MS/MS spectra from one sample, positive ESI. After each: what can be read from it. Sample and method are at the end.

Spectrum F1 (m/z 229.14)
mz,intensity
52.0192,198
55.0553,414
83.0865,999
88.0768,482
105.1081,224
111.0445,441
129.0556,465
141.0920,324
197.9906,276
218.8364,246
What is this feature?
Low-mass fragments fit 88.0768 C4H10NO+. It comes off at 34.9 min.

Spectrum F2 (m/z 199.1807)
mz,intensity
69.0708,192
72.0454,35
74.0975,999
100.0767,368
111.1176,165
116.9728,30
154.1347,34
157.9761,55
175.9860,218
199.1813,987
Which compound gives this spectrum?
Low-mass fragments fit 111.1176 C8H15+, 100.0767 C5H10NO+, 74.0975 C4H12N+, 69.0708 C5H9+. It comes off at 34.8 min.

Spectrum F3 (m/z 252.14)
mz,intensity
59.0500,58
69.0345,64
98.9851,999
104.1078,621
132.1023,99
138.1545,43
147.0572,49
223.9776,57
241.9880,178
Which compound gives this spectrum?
Low-mass fragments fit 132.1023 C6H14NO2+, 104.1078 C5H14NO+, 69.0345 C4H5O+, 59.0500 C3H7O+. Often a marker: 104.1078 (choline); isomers are possible. It comes off at 34.9 min.

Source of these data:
Sample origin: Geodermatophilaceae_bacterium
MS platform: Q Exactive
Preparation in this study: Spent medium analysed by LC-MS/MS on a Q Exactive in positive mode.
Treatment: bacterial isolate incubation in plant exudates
Strain: URHB0062
Material: spent medium
Method: Q Exactive, positive mode, LC-MS/MS
Dataset: Avena isolates exudates uptake
Tags: Avena, isolates, exudates, uptake
